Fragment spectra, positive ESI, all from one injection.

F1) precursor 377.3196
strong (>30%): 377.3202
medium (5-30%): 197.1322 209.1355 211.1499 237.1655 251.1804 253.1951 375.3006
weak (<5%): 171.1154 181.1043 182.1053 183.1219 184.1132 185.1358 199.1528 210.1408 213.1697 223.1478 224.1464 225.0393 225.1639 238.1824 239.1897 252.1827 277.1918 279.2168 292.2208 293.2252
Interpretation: Best ion formula, uncertain: C28H41+. Elutes at 8.9 min.

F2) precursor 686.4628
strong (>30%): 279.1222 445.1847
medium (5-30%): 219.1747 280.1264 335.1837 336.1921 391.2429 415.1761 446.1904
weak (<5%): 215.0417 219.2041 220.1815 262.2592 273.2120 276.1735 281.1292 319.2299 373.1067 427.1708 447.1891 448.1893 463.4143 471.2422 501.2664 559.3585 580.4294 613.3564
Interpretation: Ion C40H64NO8+, likely [M+NH4]+ of C40H60O8; structure open. Class: Benzene and substituted derivatives. Elutes at 8.9 min.
Structure candidates for C40H60O8 [M+NH4]+, most likely first: CC(COC=O)(COC(=O)CCc1cc(C(C)(C)C)c(O)c(C(C)(C)C)c1)COC(=O)CCc1cc(C(C)(C)C)c(O)c(C(C)(C)C)c1 (8%) | CC(C)(C)c1cc(CCC(=O)OCC2(COC(=O)CCc3cc(C(C)(C)C)c(O)c(C(C)(C)C)c3)COCOC2)cc(C(C)(C)C)c1O (in silico) (4%) | something else (88%)
Assigned peaks: 219.1747 = C15H23O+ | 279.1222 = C15H19O5+ | 335.1837 = C19H27O5+ | 415.1761 = C23H27O7+ | 445.1847 = C24H29O8+

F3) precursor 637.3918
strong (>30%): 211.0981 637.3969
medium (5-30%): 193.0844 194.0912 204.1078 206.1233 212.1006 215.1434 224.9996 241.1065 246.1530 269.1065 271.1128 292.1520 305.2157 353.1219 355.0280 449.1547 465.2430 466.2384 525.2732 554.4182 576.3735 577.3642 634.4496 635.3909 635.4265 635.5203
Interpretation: Best ion formula, uncertain: C35H57O10+. This scan alone may not settle the call. Elutes at 8.9 min.

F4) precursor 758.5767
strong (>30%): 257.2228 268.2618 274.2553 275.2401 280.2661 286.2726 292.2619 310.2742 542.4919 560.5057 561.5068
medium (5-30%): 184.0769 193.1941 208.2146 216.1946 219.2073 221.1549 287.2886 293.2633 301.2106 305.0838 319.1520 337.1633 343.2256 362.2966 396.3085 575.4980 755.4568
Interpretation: A weak lead: HexCer 36:2;O4, C42H79NO10, [M+H]+. Elutes at 9.0 min.

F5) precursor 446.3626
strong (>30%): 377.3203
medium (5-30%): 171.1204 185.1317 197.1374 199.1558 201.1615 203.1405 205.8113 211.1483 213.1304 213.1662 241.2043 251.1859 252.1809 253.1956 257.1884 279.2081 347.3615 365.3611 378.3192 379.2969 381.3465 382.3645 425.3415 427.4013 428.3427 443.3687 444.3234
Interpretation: The ion is C28H48NO3+. Elutes at 9.0 min.

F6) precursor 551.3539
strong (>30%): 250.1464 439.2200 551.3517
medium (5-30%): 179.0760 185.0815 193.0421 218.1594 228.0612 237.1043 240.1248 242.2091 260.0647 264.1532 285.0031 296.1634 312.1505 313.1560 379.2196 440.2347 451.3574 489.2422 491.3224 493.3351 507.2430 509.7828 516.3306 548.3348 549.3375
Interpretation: Best ion formula, uncertain: C29H52NaO8+. This scan alone may not settle the call. Elutes at 8.9 min.

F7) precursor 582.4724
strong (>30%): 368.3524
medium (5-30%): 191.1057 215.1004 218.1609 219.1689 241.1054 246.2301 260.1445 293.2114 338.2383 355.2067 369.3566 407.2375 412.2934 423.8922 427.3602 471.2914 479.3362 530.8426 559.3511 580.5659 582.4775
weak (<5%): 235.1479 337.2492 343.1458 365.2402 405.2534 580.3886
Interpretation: Best ion formula, uncertain: C34H64NO6+. Elutes at 8.9 min.
Assigned peaks: 191.1057 = C12H15O2+ | 235.1479 = C18H19+ | 293.2114 = C18H29O3+ | 368.3524 = C23H46NO2+ | 582.4775 = C34H64NO6+ precursor

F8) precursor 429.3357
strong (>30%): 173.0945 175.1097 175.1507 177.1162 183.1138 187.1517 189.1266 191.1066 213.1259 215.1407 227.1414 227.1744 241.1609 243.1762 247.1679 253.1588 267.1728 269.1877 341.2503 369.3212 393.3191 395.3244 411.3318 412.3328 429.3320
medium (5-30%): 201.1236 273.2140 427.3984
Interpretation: Best ion formula, uncertain: C28H45O3+. Much of the strong signal is not assigned to this ion. Elutes at 8.9 min.

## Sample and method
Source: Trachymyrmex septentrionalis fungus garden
Acquired on: maXis
Extract: dichloromethane/methanol
Material: fungus garden
Method: C18 reversed phase, ESI, maXis Q-TOF
Study: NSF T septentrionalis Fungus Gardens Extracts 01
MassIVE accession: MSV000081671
